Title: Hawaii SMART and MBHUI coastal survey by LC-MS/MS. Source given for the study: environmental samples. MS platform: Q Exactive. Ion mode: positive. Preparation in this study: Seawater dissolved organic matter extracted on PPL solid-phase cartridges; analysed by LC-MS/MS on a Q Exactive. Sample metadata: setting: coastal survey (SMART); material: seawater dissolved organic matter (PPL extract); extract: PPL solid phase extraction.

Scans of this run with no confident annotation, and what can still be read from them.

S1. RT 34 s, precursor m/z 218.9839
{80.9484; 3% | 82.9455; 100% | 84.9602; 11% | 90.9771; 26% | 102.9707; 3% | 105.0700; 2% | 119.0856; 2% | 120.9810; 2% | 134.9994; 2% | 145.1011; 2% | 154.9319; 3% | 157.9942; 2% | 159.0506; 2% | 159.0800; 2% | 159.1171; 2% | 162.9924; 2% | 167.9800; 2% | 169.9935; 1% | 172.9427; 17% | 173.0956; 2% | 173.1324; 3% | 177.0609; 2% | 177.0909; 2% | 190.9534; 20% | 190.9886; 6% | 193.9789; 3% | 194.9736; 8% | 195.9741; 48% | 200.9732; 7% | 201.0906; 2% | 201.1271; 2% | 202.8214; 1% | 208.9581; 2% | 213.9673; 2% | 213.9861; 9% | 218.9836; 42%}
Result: Reads as inorganic or metal-containing ion. (p = 0.80)

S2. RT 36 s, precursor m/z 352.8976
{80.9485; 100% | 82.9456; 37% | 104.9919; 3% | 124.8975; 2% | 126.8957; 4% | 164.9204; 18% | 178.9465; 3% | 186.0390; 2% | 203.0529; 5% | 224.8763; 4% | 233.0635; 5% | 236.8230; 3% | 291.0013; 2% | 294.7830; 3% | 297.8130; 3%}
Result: Reads as inorganic or metal-containing ion. (p = 0.80)

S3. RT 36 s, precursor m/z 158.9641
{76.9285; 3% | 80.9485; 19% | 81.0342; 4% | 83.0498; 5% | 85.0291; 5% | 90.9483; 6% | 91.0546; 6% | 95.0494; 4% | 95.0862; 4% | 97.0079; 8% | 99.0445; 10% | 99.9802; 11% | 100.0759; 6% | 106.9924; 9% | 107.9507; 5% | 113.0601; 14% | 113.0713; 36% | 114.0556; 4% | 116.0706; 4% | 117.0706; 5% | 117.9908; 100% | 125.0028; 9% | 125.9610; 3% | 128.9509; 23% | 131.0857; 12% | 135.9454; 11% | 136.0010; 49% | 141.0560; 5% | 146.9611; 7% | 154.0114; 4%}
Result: Reads as inorganic or metal-containing ion. A better scan would help confirm this. (p = 0.76)

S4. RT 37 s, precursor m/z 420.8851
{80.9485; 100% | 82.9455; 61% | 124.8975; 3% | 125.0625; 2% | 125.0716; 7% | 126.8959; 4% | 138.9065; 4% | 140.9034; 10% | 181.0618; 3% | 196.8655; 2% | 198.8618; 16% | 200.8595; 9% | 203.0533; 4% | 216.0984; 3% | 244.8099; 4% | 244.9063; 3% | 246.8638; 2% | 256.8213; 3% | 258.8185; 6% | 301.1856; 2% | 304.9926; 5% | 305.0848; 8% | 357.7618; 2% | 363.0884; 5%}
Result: Reads as inorganic or metal-containing ion. (p = 0.80)

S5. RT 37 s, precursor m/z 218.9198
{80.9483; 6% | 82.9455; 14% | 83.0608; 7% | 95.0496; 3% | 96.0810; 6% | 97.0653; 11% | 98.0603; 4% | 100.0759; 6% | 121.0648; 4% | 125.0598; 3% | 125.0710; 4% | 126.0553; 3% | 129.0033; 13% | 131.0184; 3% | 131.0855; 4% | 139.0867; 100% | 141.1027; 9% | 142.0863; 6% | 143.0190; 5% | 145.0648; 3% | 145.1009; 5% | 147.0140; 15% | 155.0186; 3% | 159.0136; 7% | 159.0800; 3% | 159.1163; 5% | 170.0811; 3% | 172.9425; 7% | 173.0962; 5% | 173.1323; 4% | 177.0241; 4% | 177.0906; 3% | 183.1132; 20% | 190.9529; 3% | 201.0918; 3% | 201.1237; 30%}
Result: Reads as inorganic or metal-containing ion. A better scan would help confirm this. (p = 0.78)

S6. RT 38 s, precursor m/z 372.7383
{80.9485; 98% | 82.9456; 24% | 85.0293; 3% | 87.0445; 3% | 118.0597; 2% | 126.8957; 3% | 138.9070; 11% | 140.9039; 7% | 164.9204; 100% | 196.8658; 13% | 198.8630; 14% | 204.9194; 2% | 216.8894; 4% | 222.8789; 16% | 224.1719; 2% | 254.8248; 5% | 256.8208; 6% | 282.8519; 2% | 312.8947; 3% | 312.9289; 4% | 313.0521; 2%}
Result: Reads as inorganic or metal-containing ion. (p = 0.80)

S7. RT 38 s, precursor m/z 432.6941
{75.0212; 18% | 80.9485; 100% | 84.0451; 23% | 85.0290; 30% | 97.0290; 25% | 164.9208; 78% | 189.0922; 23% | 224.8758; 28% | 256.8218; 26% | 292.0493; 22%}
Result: Reads as inorganic or metal-containing ion. A better scan would help confirm this. (p = 0.72)

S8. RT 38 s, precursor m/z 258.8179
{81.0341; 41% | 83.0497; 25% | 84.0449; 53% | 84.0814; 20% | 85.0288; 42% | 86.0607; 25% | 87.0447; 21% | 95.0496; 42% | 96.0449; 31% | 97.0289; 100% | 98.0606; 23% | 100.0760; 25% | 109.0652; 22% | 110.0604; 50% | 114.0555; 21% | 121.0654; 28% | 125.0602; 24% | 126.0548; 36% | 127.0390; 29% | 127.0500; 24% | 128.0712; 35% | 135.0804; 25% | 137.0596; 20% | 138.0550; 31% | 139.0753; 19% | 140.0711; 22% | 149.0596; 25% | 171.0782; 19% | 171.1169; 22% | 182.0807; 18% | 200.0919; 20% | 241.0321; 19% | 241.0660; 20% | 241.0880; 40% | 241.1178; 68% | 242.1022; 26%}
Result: Reads as inorganic or metal-containing ion. A better scan would help confirm this. (p = 0.78)

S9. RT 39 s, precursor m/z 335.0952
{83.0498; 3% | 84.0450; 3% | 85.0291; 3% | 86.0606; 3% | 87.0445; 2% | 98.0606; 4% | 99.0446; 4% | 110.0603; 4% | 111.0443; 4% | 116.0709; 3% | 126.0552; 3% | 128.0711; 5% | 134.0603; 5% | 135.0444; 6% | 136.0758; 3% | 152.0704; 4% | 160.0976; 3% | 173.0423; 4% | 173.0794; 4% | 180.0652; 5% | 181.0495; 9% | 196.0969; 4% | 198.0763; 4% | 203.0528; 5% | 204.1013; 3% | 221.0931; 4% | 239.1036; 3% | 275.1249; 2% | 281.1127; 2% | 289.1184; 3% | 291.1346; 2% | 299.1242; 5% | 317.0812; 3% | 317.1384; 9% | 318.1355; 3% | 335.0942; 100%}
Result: Reads as calcium adduct ion (CaC11H23N2O5S+). (p = 0.55)

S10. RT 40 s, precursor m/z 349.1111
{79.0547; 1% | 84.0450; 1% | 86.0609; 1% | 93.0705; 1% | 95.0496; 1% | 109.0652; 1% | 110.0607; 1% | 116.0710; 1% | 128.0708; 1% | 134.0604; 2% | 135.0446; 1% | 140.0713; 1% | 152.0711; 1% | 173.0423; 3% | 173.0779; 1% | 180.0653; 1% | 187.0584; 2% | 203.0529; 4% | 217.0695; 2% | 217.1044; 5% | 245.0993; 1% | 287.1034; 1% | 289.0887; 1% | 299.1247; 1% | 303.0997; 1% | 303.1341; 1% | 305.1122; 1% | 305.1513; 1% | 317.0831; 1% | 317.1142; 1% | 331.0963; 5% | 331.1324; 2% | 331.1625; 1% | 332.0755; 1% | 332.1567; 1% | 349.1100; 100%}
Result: Losses from the precursor: C5H8O4 to 217.0695, C6H10O4 to 203.0529, C6H10O5 to 187.0584. Fragments with one fitting formula: 152.0711 C8H10NO2+, 140.0713 C7H10NO2+, 128.0708 C6H10NO2+, 116.0710 C5H10NO2+, 110.0607 C6H8NO+, 109.0652 C7H9O+, 95.0496 C6H7O+, 93.0705 C7H9+, 86.0609 C4H8NO+, 84.0450 C4H6NO+, 79.0547 C6H7+.

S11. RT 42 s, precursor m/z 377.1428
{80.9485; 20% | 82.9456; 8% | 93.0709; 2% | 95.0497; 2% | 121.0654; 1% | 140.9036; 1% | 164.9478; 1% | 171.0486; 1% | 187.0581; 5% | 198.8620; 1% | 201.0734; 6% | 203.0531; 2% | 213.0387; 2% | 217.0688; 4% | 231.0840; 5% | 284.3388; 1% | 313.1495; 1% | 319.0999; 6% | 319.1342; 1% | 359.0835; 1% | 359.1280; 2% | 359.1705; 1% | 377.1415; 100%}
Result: Fragments with one fitting formula: 121.0654 C8H9O+, 95.0497 C6H7O+.

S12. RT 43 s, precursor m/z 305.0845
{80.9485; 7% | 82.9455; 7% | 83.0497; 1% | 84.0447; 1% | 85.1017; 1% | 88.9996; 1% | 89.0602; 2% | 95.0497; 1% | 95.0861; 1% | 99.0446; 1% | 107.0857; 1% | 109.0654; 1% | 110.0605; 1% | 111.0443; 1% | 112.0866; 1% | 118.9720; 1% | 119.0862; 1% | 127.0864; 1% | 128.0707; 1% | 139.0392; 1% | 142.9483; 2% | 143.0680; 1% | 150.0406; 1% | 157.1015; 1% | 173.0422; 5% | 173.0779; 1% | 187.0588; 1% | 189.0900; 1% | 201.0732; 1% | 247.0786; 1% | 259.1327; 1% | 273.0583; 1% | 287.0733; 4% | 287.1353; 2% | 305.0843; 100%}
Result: Losses from the precursor: CH4O to 273.0583, C5H8O4 to 173.0422. Fragments with one fitting formula: 157.1015 C12H13+, 139.0392 C7H7O3+, 128.0707 C6H10NO2+, 119.0862 C9H11+, 111.0443 C6H7O2+, 110.0605 C6H8NO+, 109.0654 C7H9O+, 107.0857 C8H11+, 99.0446 C5H7O2+, 95.0861 C7H11+, 95.0497 C6H7O+, 89.0602 C4H9O2+, 85.1017 C6H13+, 84.0447 C4H6NO+, 83.0497 C5H7O+.

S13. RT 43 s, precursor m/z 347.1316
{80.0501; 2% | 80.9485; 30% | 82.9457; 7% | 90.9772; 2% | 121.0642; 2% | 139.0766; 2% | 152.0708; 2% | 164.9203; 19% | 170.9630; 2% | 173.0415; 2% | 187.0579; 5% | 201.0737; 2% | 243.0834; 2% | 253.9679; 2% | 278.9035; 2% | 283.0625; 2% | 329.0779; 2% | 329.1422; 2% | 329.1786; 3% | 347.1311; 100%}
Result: Fragments with one fitting formula: 152.0708 C8H10NO2+, 80.0501 C5H6N+.

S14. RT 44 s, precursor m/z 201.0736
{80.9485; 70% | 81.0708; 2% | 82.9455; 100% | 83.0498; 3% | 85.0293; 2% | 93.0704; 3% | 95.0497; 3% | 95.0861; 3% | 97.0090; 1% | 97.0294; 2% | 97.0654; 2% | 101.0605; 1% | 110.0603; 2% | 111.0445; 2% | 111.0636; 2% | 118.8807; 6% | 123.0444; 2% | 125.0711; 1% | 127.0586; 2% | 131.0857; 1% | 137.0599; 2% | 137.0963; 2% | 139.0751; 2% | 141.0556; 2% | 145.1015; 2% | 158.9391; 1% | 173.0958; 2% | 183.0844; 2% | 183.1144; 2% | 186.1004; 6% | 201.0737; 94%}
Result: Tentative composition C7H14NaO5+. The call may need more than this one scan. Much of the strong signal is not assigned to this ion.

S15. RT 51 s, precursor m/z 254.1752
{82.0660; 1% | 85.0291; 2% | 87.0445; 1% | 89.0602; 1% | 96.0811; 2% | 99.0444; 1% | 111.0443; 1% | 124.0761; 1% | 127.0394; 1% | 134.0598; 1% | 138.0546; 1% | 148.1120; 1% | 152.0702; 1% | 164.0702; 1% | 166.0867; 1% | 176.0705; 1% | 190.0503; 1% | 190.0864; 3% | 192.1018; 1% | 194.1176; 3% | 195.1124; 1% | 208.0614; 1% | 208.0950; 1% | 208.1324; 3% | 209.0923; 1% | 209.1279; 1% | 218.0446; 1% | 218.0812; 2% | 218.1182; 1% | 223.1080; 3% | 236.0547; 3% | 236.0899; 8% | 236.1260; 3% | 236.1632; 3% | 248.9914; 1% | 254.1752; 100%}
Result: Composition C14H24NO3+; not identified further. This ion alone may not settle the call.

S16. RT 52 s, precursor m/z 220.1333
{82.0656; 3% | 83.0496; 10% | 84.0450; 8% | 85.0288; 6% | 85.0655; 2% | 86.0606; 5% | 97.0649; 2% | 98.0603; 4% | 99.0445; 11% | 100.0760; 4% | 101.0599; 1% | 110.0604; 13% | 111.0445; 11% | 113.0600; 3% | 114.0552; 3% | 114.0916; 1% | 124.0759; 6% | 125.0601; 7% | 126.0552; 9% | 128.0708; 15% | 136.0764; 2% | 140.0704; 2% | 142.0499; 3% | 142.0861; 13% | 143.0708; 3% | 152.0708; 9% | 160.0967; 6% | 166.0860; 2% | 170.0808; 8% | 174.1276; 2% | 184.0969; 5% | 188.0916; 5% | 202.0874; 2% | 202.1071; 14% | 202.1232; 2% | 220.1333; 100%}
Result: Ion C13H18NO2+, likely [M+H]+ of C13H17NO2; structure open. (p = 0.77).
Fragment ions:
  220.1333 C13H18NO2+ precursor
  202.1232 C13H16NO+ (loss of H2O)
  174.1276 C12H16N+ (loss of CH2O2)
  166.0860 C9H12NO2+ (loss of C4H6)
  152.0708 C8H10NO2+ (loss of C5H8)
  142.0861 C7H12NO2+ (loss of C6H6)
  140.0704 C7H10NO2+ (loss of C6H8)
  136.0764 C8H10NO+ (loss of C5H8O)
  128.0708 C6H10NO2+ (loss of C7H8)
  126.0552 C6H8NO2+ (loss of C7H10)
  125.0601 C7H9O2+ (loss of C6H9N)
  124.0759 C7H10NO+ (loss of C6H8O)
  114.0916 C6H12NO+ (loss of C7H6O)
  114.0552 C5H8NO2+ (loss of C8H10)
  113.0600 C6H9O2+ (loss of C7H9N)
  111.0445 C6H7O2+ (loss of C7H11N)
  110.0604 C6H8NO+ (loss of C7H10O)
  101.0599 C5H9O2+ (loss of C8H9N)
  100.0760 C5H10NO+ (loss of C8H8O)
  99.0445 C5H7O2+ (loss of C8H11N)
  98.0603 C5H8NO+ (loss of C8H10O)
  97.0649 C6H9O+ (loss of C7H9NO)
  86.0606 C4H8NO+ (loss of C9H10O)
  85.0655 C5H9O+ (loss of C8H9NO)
  85.0288 C4H5O2+ (loss of C9H13N)
  84.0450 C4H6NO+ (loss of C9H12O)
  83.0496 C5H7O+ (loss of C8H11NO)
  82.0656 C5H8N+ (loss of C8H10O2)
